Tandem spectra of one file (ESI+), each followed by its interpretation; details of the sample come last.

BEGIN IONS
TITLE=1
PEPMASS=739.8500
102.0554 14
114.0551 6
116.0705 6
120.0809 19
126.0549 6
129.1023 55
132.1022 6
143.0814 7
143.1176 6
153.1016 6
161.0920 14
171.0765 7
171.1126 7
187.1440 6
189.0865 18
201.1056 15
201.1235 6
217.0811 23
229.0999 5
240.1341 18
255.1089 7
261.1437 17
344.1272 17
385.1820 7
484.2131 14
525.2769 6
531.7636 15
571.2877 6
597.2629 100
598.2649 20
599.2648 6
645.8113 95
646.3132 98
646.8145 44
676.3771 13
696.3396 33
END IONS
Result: By mass alone: 171.0765 C7H11N2O3+, 161.0920 C6H13N2O3+, 143.0814 C6H11N2O2+, 132.1022 C6H14NO2+, 129.1023 C6H13N2O+, 126.0549 C6H8NO2+, 120.0809 C8H10N+, 116.0705 C5H10NO2+, 114.0551 C5H8NO2+, 102.0554 C4H8NO2+. Possible markers: 120.0809 (phenylalanine immonium). Formula: undetermined. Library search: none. RT = 6.7 min

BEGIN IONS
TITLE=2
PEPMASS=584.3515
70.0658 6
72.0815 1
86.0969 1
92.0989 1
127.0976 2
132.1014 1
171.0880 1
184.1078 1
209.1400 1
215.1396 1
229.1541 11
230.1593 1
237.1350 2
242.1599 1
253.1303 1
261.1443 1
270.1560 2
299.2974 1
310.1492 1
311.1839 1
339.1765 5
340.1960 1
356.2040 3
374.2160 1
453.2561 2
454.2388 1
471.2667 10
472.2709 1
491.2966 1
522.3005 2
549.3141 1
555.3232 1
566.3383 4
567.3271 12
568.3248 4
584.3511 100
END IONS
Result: By mass alone: 127.0976 C5H11N4+, 86.0969 C5H12N+, 70.0658 C4H8N+. Possible markers: 70.0658 (proline immonium). Formula: undetermined. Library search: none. RT = 6.8 min

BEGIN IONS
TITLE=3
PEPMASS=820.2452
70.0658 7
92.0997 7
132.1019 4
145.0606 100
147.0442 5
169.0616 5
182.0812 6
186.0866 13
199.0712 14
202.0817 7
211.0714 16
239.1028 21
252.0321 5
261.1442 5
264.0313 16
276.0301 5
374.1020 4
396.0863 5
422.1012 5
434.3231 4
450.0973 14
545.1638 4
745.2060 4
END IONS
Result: By mass alone: 169.0616 C7H9N2O3+, 70.0658 C4H8N+. Formula: undetermined. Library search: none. RT = 6.8 min

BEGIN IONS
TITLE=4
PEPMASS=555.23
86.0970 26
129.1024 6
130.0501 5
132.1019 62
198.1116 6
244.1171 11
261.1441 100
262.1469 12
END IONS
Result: By mass alone: 132.1019 C6H14NO2+, 129.1024 C6H13N2O+, 86.0970 C5H12N+. Possible markers: 86.0970 (leucine or isoleucine immonium). Formula: undetermined. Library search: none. RT = 6.8 min

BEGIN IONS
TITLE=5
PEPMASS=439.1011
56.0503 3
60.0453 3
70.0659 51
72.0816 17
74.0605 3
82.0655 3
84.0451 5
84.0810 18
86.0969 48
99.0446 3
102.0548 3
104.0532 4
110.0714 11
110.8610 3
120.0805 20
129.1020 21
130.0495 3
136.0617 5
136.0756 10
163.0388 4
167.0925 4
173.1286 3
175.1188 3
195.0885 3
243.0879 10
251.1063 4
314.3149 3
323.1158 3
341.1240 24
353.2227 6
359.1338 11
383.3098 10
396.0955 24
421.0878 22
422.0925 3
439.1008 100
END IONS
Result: By mass alone: 173.1286 C8H17N2O2+, 136.0756 C8H10NO+, 136.0617 C5H6N5+, 110.0714 C5H8N3+, 102.0548 C4H8NO2+, 99.0446 C5H7O2+, 86.0969 C5H12N+, 84.0810 C5H10N+, 84.0451 C4H6NO+, 82.0655 C5H8N+, 74.0605 C3H8NO+, 70.0659 C4H8N+. Possible markers: 136.0756 (tyrosine immonium), 110.0714 (histidine immonium), 86.0969 (leucine or isoleucine immonium). Formula: undetermined. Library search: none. RT = 6.8 min

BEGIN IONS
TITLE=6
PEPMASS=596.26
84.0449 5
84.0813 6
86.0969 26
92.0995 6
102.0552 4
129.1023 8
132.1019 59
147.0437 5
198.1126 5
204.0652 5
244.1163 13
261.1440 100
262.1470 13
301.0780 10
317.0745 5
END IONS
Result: By mass alone: 132.1019 C6H14NO2+, 129.1023 C6H13N2O+, 86.0969 C5H12N+, 84.0813 C5H10N+. Possible markers: 86.0969 (leucine or isoleucine immonium). Formula: undetermined. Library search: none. RT = 6.8 min

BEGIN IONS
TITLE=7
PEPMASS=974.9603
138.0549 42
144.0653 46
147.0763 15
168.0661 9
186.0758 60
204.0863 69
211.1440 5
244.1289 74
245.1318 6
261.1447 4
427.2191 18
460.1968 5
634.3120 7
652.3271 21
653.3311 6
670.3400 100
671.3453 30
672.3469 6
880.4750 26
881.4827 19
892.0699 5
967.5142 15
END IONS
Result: By mass alone: 168.0661 C8H10NO3+, 147.0763 C5H11N2O3+, 138.0549 C7H8NO2+. Formula: undetermined. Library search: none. RT = 6.8 min

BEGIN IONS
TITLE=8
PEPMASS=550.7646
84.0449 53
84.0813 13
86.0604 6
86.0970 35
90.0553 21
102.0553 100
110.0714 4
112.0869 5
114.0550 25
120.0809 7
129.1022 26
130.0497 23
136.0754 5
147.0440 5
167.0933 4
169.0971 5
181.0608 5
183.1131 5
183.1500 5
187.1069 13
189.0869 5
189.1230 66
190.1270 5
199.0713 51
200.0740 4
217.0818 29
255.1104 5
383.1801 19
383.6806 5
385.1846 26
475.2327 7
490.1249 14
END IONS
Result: By mass alone: 130.0497 C5H8NO3+, 129.1022 C6H13N2O+, 120.0809 C8H10N+, 114.0550 C5H8NO2+, 102.0553 C4H8NO2+, 90.0553 C3H8NO2+, 86.0970 C5H12N+, 86.0604 C4H8NO+, 84.0813 C5H10N+, 84.0449 C4H6NO+. Possible markers: 86.0970 (leucine or isoleucine immonium), 84.0449 (glutamate or glutamine fragment). Formula: undetermined. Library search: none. RT = 6.8 min

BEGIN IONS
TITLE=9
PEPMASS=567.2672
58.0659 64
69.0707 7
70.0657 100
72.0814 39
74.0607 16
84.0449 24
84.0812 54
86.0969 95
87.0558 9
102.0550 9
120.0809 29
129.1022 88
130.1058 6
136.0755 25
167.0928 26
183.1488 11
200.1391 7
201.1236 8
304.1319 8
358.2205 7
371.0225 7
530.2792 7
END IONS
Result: By mass alone: 167.0928 C7H11N4O+, 129.1022 C6H13N2O+, 120.0809 C8H10N+, 102.0550 C4H8NO2+, 87.0558 C3H7N2O+, 86.0969 C5H12N+, 84.0812 C5H10N+, 84.0449 C4H6NO+, 74.0607 C3H8NO+, 72.0814 C4H10N+, 70.0657 C4H8N+. Possible markers: 120.0809 (phenylalanine immonium), 86.0969 (leucine or isoleucine immonium), 84.0812 (lysine or pipecolate immonium). Formula: undetermined. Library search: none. RT = 6.8 min

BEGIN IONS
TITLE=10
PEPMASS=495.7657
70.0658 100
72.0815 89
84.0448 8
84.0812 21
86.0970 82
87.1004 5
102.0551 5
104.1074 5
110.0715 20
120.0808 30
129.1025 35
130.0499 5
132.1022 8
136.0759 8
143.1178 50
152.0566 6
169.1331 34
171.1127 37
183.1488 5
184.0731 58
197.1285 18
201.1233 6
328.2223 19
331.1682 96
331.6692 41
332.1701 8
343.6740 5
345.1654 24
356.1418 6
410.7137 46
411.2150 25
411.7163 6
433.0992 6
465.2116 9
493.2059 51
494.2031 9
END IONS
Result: By mass alone: 143.1178 C7H15N2O+, 136.0759 C8H10NO+, 132.1022 C6H14NO2+, 130.0499 C5H8NO3+, 129.1025 C6H13N2O+, 120.0808 C8H10N+, 110.0715 C5H8N3+, 102.0551 C4H8NO2+, 86.0970 C5H12N+, 84.0812 C5H10N+, 84.0448 C4H6NO+, 72.0815 C4H10N+, 70.0658 C4H8N+. Possible markers: 120.0808 (phenylalanine immonium), 110.0715 (histidine immonium), 84.0812 (lysine or pipecolate immonium). Formula: undetermined. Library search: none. RT = 6.8 min

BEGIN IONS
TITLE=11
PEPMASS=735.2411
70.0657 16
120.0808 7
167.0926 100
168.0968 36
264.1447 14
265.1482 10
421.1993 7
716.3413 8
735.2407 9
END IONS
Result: By mass alone: 120.0808 C8H10N+, 70.0657 C4H8N+. Possible markers: 70.0657 (proline immonium). Formula: undetermined. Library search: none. RT = 6.8 min

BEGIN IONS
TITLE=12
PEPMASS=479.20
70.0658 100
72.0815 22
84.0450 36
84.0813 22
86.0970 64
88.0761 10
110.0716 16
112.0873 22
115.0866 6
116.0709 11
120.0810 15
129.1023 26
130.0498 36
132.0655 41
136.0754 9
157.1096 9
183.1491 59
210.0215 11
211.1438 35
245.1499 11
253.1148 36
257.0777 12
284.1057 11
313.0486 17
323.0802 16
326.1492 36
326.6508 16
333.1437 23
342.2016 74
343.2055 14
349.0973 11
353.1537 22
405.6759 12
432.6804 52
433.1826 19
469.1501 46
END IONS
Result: By mass alone: 132.0655 C5H10NO3+, 130.0498 C5H8NO3+, 129.1023 C6H13N2O+, 120.0810 C8H10N+, 116.0709 C5H10NO2+, 115.0866 C5H11N2O+, 112.0873 C5H10N3+, 110.0716 C5H8N3+, 88.0761 C4H10NO+, 86.0970 C5H12N+, 84.0813 C5H10N+, 84.0450 C4H6NO+, 72.0815 C4H10N+, 70.0658 C4H8N+. Possible markers: 120.0810 (phenylalanine immonium), 110.0716 (histidine immonium), 84.0813 (lysine or pipecolate immonium). Formula: undetermined. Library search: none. RT = 6.8 min

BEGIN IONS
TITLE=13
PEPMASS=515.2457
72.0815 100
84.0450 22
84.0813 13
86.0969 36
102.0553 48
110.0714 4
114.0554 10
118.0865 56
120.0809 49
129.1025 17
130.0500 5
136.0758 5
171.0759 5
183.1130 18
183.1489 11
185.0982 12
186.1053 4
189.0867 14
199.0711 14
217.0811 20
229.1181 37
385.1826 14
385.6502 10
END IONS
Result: By mass alone: 136.0758 C8H10NO+, 130.0500 C5H8NO3+, 129.1025 C6H13N2O+, 120.0809 C8H10N+, 118.0865 C5H12NO2+, 114.0554 C5H8NO2+, 102.0553 C4H8NO2+, 86.0969 C5H12N+, 84.0813 C5H10N+, 84.0450 C4H6NO+, 72.0815 C4H10N+. Possible markers: 120.0809 (phenylalanine immonium), 86.0969 (leucine or isoleucine immonium), 84.0450 (glutamate or glutamine fragment). Formula: undetermined. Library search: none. RT = 6.8 min

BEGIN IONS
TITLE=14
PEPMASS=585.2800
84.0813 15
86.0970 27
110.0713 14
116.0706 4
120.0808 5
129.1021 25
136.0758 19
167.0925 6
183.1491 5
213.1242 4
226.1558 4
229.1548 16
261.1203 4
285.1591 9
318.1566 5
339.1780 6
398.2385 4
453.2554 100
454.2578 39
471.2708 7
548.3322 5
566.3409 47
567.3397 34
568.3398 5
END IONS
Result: By mass alone: 136.0758 C8H10NO+, 120.0808 C8H10N+, 110.0713 C5H8N3+, 86.0970 C5H12N+, 84.0813 C5H10N+. Possible markers: 136.0758 (tyrosine immonium), 86.0970 (leucine or isoleucine immonium). Formula: undetermined. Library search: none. RT = 6.8 min

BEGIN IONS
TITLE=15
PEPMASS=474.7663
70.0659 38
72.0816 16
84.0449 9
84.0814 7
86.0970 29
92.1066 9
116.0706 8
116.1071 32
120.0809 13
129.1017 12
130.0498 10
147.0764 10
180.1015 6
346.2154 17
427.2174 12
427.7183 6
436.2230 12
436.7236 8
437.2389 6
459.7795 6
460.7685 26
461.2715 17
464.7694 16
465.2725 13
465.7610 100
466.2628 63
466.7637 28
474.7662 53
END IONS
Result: By mass alone: 147.0764 C5H11N2O3+, 130.0498 C5H8NO3+, 120.0809 C8H10N+, 116.1071 C6H14NO+, 116.0706 C5H10NO2+, 86.0970 C5H12N+, 84.0814 C5H10N+, 84.0449 C4H6NO+, 70.0659 C4H8N+. Possible markers: 86.0970 (leucine or isoleucine immonium), 70.0659 (proline immonium). Formula: undetermined. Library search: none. RT = 6.8 min

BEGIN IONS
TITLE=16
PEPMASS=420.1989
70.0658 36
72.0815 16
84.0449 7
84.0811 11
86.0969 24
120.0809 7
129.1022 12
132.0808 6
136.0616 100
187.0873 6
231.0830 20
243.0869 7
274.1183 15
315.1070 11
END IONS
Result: By mass alone: 132.0808 C9H10N+, 129.1022 C6H13N2O+, 120.0809 C8H10N+, 86.0969 C5H12N+, 84.0811 C5H10N+, 84.0449 C4H6NO+, 72.0815 C4H10N+, 70.0658 C4H8N+. Possible markers: 86.0969 (leucine or isoleucine immonium), 70.0658 (proline immonium). Formula: undetermined. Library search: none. RT = 6.8 min

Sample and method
Organism: Theonella swinhoei
MS platform: Q Exactive
Preparation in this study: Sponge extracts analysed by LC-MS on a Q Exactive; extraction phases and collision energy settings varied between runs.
Sample: material: sponge tissue
Dataset: Theonella swinhoei (white chemotype)
